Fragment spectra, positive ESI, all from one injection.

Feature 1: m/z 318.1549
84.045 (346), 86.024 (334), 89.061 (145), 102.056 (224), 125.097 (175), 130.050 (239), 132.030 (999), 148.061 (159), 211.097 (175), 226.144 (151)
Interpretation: Likely formula C14H23NO7 ([M+H]+, ion C14H24NO7+). tR 660 s.
Annotated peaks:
- 226.144 C12H20NO3+ (C2H4O4 lost)
- 211.097 C11H15O4+ (C3H9NO3 lost)
- 148.061 C5H10NO4+ (C9H14O3 lost)
- 132.030 C4H6NO4+ (C10H18O3 lost)
- 130.050 C5H8NO3+ (C9H16O4 lost)
- 125.097 C8H13O+ (C6H11NO6 lost)
- 102.056 C4H8NO2+
- 89.061 C4H9O2+
- 86.024 C3H4NO2+
- 84.045 C4H6NO+

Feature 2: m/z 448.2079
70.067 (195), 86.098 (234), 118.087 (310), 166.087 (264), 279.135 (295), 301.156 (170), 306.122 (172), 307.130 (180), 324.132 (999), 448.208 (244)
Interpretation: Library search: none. Tentative formulas, best first: C22H30N3O7+ (score 0.13, explains 72%). Low-mass fragments fit 118.087 C5H12NO2+. tR 634 s.

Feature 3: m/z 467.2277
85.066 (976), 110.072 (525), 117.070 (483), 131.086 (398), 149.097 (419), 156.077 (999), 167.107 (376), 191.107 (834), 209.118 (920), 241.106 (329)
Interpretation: Ion formula probably C24H35O9+. Another ion of the same compound would help confirm this. tR 654 s.
Annotated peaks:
- 209.118 C12H17O3+
- 191.107 C12H15O2+
- 167.107 C10H15O2+
- 149.097 C10H13O+
- 131.086 C10H11+
- 117.070 C9H9+
- 85.066 C5H9O+

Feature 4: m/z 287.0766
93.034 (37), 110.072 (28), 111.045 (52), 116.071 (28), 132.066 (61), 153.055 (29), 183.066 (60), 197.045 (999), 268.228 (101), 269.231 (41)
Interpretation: Likely formula C12H14O8 ([M+H]+, ion C12H15O8+). tR 624 s.
Annotated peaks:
- 197.045 C9H9O5+ (C3H6O3 lost)
- 183.066 C9H11O4+ (C3H4O4 lost)
- 111.045 C6H7O2+ (C6H8O6 lost)

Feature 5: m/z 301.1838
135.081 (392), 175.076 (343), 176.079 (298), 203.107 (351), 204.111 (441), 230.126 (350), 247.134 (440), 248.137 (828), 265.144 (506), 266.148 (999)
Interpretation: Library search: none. Formula: undetermined. Precursor loses H2O + NH3 to 266.148. tR 632 s.

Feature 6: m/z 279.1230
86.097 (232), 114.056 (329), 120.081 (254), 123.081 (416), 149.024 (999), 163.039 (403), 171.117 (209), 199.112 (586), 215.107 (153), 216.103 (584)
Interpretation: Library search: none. Formula: undetermined. Precursor loses CH2O2 + H2O to 215.107. Low-mass fragments fit 171.117 C13H15+, 123.081 C8H11O+, 120.081 C8H10N+, 114.056 C5H8NO2+, 86.097 C5H12N+. tR 651 s.

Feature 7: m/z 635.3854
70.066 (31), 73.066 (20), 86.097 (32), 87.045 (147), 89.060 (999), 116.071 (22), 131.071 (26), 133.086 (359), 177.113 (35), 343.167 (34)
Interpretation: Likely HO-PEG14-OH, OCCOCCOCCOCCOCCOCCOCCOCCOCCOCCOCCOCCOCCOCCO (C28H58O15, [M+H]+). Class: Organooxygen compounds. tR 655 s.
Candidates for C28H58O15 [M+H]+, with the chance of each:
- HO-PEG14-OH, OCCOCCOCCOCCOCCOCCOCCOCCOCCOCCOCCOCCOCCOCCO: 82%
- none of these: 18%
Annotated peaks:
- 133.086 C6H13O3+
- 89.060 C4H9O2+
- 87.045 C4H7O2+

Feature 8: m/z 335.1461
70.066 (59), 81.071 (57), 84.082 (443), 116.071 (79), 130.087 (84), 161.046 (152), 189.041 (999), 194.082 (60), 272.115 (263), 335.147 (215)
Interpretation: [M+H]+ of C14H26N2O3S2; best candidate, uncertain: Lipoyllysine, NC(CCCCNC(=O)CCCCC1CCSS1)C(=O)O. tR 657 s.
Candidates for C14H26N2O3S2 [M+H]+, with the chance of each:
- Lipoyllysine, NC(CCCCNC(=O)CCCCC1CCSS1)C(=O)O: 69%
- 6-amino-2-[5-(dithiolan-3-yl)pentanoylamino]hexanoic acid, NCCCCC(NC(=O)CCCCC1CCSS1)C(=O)O: 4%
- none of these: 27%
Annotated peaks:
- 335.147 precursor
- 272.115 C13H22NOS2+ (CH5NO2 lost)
- 189.041 C8H13OS2+ (C6H14N2O2 lost)
- 161.046 C7H13S2+ (C7H14N2O3 lost)
- 130.087 C6H12NO2+
- 116.071 C5H10NO2+
- 84.082 C5H10N+
- 81.071 C6H9+
- 70.066 C4H8N+

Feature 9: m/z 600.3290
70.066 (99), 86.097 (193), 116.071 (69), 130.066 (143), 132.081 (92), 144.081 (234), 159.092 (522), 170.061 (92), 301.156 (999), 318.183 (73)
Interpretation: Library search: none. Tentative formulas, best first: C32H46N3O8+ (score 0.21, explains 100%). Low-mass fragments fit 159.092 C10H11N2+, 144.081 C10H10N+, 132.081 C9H10N+, 130.066 C9H8N+, 116.071 C5H10NO2+, 86.097 C5H12N+, 70.066 C4H8N+. tR 633 s.

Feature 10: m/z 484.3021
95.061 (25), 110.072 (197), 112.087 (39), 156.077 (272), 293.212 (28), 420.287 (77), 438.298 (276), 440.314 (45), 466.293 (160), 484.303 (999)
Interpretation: Ion formula probably C24H42N3O7+. Another ion of the same compound would help confirm this. tR 654 s.
Annotated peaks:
- 484.303 precursor
- 466.293 C24H40N3O6+ (H2O lost)
- 440.314 C23H42N3O5+ (CO2 lost)
- 438.298 C23H40N3O5+ (CH2O2 lost)
- 420.287 C23H38N3O4+ (CH2O2 + H2O lost)
- 293.212 C18H29O3+ (C6H13N3O4 lost)
- 156.077 C6H10N3O2+
- 112.087 C5H10N3+
- 110.072 C5H8N3+
- 95.061 C5H7N2+

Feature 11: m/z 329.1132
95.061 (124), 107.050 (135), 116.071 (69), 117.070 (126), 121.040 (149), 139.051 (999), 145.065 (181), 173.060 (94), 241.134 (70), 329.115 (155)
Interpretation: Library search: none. Tentative formulas, best first: C17H17N2O5+ (score 0.30, explains 93%). Low-mass fragments fit 139.051 C6H7N2O2+, 117.070 C9H9+, 116.071 C5H10NO2+, 107.050 C7H7O+, 95.061 C5H7N2+. tR 649 s.

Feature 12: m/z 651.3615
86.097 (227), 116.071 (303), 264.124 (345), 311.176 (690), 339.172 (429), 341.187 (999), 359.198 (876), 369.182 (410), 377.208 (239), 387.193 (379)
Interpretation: Ion formula probably C32H51N4O10+. tR 642 s.
Annotated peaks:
- 387.193 C21H27N2O5+
- 377.208 C20H29N2O5+
- 369.182 C21H25N2O4+
- 359.198 C20H27N2O4+
- 341.187 C20H25N2O3+
- 339.172 C20H23N2O3+
- 311.176 C19H23N2O2+
- 264.124 C14H18NO4+
- 116.071 C5H10NO2+
- 86.097 C5H12N+

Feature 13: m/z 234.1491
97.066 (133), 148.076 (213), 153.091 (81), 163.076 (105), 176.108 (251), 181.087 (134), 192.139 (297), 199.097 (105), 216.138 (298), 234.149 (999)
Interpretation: Composition C14H20NO2+; not identified further. tR 635 s.
Annotated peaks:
- 234.149 precursor
- 192.139 C12H18NO+ (C2H2O lost)
- 176.108 C11H14NO+ (C3H6O lost)
- 163.076 C10H11O2+ (C4H9N lost)
- 153.091 C9H13O2+ (C5H7N lost)
- 148.076 C9H10NO+ (C5H10O lost)
- 97.066 C6H9O+ (C8H11NO lost)

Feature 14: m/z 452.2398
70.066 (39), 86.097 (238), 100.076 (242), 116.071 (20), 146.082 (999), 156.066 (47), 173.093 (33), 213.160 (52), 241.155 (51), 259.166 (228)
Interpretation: Likely formula C22H33N3O7 ([M+H]+, ion C22H34N3O7+). Class: Carboxylic acids and derivatives. tR 659 s.
Annotated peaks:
- 259.166 C12H23N2O4+ (C10H11NO3 lost)
- 241.155 C12H21N2O3+
- 213.160 C11H21N2O2+
- 156.066 C7H10NO3+
- 146.082 C6H12NO3+
- 100.076 C5H10NO+
- 86.097 C5H12N+

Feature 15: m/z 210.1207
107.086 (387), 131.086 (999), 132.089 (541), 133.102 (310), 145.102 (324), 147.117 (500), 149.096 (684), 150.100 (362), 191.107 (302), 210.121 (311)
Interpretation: Composition C12H17O3+; not identified further. What was isolated is the M+1 isotope of that ion. tR 649 s.

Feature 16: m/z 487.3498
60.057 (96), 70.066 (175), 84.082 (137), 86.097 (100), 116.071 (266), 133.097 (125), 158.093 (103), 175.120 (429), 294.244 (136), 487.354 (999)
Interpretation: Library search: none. Tentative formulas, best first: C24H47N4O6+ (score 0.14, explains 96%). Low-mass fragments fit 158.093 C6H12N3O2+, 133.097 C5H13N2O2+, 116.071 C5H10NO2+, 86.097 C5H12N+, 84.082 C5H10N+, 70.066 C4H8N+. tR 659 s.

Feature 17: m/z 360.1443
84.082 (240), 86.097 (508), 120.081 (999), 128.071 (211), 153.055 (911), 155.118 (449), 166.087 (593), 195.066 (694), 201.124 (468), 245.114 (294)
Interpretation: Likely formula C19H21NO6 ([M+H]+, ion C19H22NO6+). This scan alone may not settle the call. tR 633 s.
Annotated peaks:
- 195.066 C10H11O4+ (C9H11NO2 lost)
- 166.087 C9H12NO2+ (C10H10O4 lost)
- 153.055 C8H9O3+
- 128.071 C6H10NO2+
- 120.081 C8H10N+
- 86.097 C5H12N+
- 84.082 C5H10N+

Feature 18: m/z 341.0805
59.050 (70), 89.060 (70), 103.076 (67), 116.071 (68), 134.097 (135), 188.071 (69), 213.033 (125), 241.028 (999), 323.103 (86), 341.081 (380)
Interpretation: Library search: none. Tentative formulas, best first: C14H17N2O6S+ (score 0.48, explains 85%); C17H14ClN4O2+ (score 0.33, explains 85%). Low-mass fragments fit 134.097 C9H12N+, 116.071 C5H10NO2+, 103.076 C5H11O2+, 89.060 C4H9O2+, 59.050 C3H7O+. tR 629 s.

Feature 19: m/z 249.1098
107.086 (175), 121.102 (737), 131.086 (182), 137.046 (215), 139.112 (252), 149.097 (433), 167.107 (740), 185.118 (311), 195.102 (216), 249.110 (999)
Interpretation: Likely formula C12H18O4 ([M+Na]+, ion C12H18NaO4+). This scan alone may not settle the call. tR 651 s.
Annotated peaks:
- 249.110 precursor
- 195.102 C11H15O3+ (CH3NaO lost)
- 185.118 C10H17O3+ (C2HNaO lost)
- 167.107 C10H15O2+ (C2H3NaO2 lost)
- 149.097 C10H13O+ (C2H5NaO3 lost)
- 139.112 C9H15O+ (C3H3NaO3 lost)
- 131.086 C10H11+ (C2H7NaO4 lost)
- 121.102 C9H13+ (C3H5NaO4 lost)
- 107.086 C8H11+ (C4H7NaO4 lost)

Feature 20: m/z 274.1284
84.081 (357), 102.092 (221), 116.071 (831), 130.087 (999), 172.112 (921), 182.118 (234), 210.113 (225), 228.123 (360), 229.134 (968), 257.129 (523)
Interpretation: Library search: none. Formula: undetermined. Precursor loses CH2O2 to 228.123, CH2O2 + H2O to 210.113. Low-mass fragments fit 116.071 C5H10NO2+, 102.092 C5H12NO+, 84.081 C5H10N+. tR 633 s.

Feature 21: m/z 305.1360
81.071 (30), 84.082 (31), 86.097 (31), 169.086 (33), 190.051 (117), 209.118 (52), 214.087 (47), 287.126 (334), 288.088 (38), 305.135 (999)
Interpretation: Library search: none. Formula: undetermined. Precursor loses H2O to 287.126. Low-mass fragments fit 86.097 C5H12N+, 84.082 C5H10N+, 81.071 C6H9+. tR 631 s.

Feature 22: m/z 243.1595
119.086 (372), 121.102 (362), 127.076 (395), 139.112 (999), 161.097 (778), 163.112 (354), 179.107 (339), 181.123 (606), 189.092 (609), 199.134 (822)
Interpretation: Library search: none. Formula: undetermined. Low-mass fragments fit 127.076 C7H11O2+, 121.102 C9H13+. tR 627 s.

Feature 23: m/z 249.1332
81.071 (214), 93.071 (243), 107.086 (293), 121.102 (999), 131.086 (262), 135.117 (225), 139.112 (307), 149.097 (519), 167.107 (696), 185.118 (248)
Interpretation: Likely formula C11H20O6 ([M+H]+, ion C11H21O6+). tR 650 s.
Candidates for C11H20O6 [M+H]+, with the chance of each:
- 2,3-dihydroxyundecanedioic acid, O=C(O)CCCCCCCC(O)C(O)C(=O)O: 42%
- none of these: 58%
Annotated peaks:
- 185.118 C10H17O3+ (CH2O2 + H2O lost)
- 167.107 C10H15O2+ (CH6O4 lost)
- 149.097 C10H13O+ (CH8O5 lost)
- 139.112 C9H15O+ (C2H6O5 lost)
- 135.117 C10H15+ (CH6O6 lost)
- 131.086 C10H11+ (CH10O6 lost)
- 121.102 C9H13+ (C2H8O6 lost)
- 107.086 C8H11+ (C3H10O6 lost)
- 93.071 C7H9+ (C4H12O6 lost)
- 81.071 C6H9+ (C5H12O6 lost)

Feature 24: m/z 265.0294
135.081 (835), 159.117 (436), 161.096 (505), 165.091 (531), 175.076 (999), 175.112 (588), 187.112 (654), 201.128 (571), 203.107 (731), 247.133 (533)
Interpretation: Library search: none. Formula: undetermined. tR 632 s.

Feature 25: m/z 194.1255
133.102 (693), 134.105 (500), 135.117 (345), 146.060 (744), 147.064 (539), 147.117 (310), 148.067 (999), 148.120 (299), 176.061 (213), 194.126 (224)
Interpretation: Ion formula probably C12H17O2+. What was isolated is the M+1 isotope of that ion. tR 649 s.

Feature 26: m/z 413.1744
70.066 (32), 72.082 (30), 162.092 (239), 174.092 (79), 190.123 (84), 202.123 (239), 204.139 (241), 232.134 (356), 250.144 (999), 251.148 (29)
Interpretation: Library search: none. Tentative formulas, best first: C19H29N2O6S+ (score 0.34, explains 95%); C22H26ClN4O2+ (score 0.12, explains 92%). tR 651 s.

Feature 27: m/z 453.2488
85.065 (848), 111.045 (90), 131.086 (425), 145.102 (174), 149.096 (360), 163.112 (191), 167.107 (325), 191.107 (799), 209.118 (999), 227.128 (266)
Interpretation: Ion formula probably C24H37O8+. tR 652 s.
Annotated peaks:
- 227.128 C12H19O4+
- 209.118 C12H17O3+
- 191.107 C12H15O2+
- 167.107 C10H15O2+
- 163.112 C11H15O+
- 149.096 C10H13O+
- 145.102 C11H13+
- 131.086 C10H11+
- 111.045 C6H7O2+
- 85.065 C5H9O+

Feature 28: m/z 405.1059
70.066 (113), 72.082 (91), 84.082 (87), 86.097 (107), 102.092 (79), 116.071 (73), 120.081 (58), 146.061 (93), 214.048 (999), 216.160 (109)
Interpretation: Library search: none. Tentative formulas, best first: C17H17N4O8+ (score 0.10, explains 90%). Low-mass fragments fit 120.081 C8H10N+, 116.071 C5H10NO2+, 102.092 C5H12NO+, 86.097 C5H12N+, 84.082 C5H10N+, 72.082 C4H10N+, 70.066 C4H8N+. tR 650 s.

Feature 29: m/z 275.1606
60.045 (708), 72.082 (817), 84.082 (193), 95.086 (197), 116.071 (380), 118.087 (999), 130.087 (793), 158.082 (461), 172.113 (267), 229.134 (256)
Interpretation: Tentatively CCCC(=O)NC(CO)C(=O)NC(C(=O)O)C(C)C or a related isomer (C12H22N2O5, [M+H]+). Class: Carboxylic acids and derivatives. tR 640 s.
Candidates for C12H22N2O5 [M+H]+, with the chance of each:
- CCCC(=O)NC(CO)C(=O)NC(C(=O)O)C(C)C: 35%
- CC(C)C(=O)NC(CO)C(=O)NC(C(=O)O)C(C)C (in silico): 5%
- none of these: 60%
Annotated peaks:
- 158.082 C7H12NO3+ (C5H11NO2 lost)
- 130.087 C6H12NO2+ (C6H11NO3 lost)
- 118.087 C5H12NO2+ (C7H11NO3 lost)
- 116.071 C5H10NO2+ (C7H13NO3 lost)
- 95.086 C7H11+ (C5H12N2O5 lost)
- 84.082 C5H10N+ (C7H13NO5 lost)
- 72.082 C4H10N+
- 60.045 C2H6NO+

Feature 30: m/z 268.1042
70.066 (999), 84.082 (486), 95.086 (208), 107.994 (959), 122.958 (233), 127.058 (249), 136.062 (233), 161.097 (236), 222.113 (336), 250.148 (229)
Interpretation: Ion formula probably C10H14N5O4+. This spectrum alone may not be enough to confirm it. tR 621 s.
Candidates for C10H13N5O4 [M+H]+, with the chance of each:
- Adenosine, Nc1ncnc2c1ncn2C1OC(CO)C(O)C1O: 33%
- none of these: 67%
Annotated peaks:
- 136.062 C5H6N5+ (C5H8O4 lost)
- 95.086 C7H11+ (C3H3N5O4 lost)
- 84.082 C5H10N+ (C5H4N4O4 lost)
- 70.066 C4H8N+ (C6H6N4O4 lost)

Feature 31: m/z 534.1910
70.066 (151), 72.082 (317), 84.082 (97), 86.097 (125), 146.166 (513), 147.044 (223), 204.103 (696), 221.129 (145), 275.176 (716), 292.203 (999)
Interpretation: Likely formula C25H31N3O8S ([M+H]+, ion C25H32N3O8S+). tR 634 s.
Candidates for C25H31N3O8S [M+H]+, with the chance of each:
- O=C(C=Cc1ccc(O)cc1)NCCCCNCCCNC(=O)C=Cc1ccc(O)c(OS(=O)(=O)O)c1 (in silico): 12%
- O=C(C=Cc1ccc(O)cc1)NCCCCNCCCNC(=O)C=Cc1ccc(OS(=O)(=O)O)c(O)c1 (in silico): 5%
- none of these: 83%
Annotated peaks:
- 292.203 C16H26N3O2+
- 275.176 C16H23N2O2+
- 221.129 C12H17N2O2+
- 204.103 C12H14NO2+
- 147.044 C9H7O2+
- 146.166 C7H20N3+
- 86.097 C5H12N+
- 84.082 C5H10N+
- 72.082 C4H10N+
- 70.066 C4H8N+

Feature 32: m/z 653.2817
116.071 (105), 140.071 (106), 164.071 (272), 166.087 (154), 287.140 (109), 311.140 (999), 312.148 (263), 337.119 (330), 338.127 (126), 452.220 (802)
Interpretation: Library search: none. Formula: undetermined. Low-mass fragments fit 140.071 C7H10NO2+, 116.071 C5H10NO2+. tR 632 s.

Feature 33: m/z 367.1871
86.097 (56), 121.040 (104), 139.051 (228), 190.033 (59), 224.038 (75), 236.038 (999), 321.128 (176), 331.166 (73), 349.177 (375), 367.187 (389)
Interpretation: Ion formula probably C18H27N2O6+. Another ion of the same compound would help confirm this. Much of the strong signal is not assigned to this ion. tR 629 s.

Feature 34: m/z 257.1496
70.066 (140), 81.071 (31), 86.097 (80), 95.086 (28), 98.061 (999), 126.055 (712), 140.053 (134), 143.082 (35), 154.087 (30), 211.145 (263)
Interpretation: Likely formula C12H20N2O4 ([M+H]+, ion C12H21N2O4+). Class: Carboxylic acids and derivatives. tR 648 s.
Candidates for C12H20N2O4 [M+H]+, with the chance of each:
- CCC(C)C(NC(=O)CN1CCCC1=O)C(=O)O: 16%
- CCC(C)C(NC(=O)C1CCCN1C=O)C(=O)O (in silico): 12%
- none of these: 72%
Annotated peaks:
- 211.145 C11H19N2O2+ (CH2O2 lost)
- 126.055 C6H8NO2+ (C6H13NO2 lost)
- 98.061 C5H8NO+ (C7H13NO3 lost)
- 86.097 C5H12N+ (C7H9NO4 lost)
- 70.066 C4H8N+ (C8H13NO4 lost)

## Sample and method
Source given for the study: C57BL/6
Instrument: Q-Exactive
Preparation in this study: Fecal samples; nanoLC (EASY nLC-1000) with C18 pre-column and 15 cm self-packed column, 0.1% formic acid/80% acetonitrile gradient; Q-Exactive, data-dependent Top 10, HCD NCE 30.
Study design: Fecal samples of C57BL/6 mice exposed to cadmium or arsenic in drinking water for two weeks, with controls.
Sample: method: nanoLC Q-Exactive positive DDA
Data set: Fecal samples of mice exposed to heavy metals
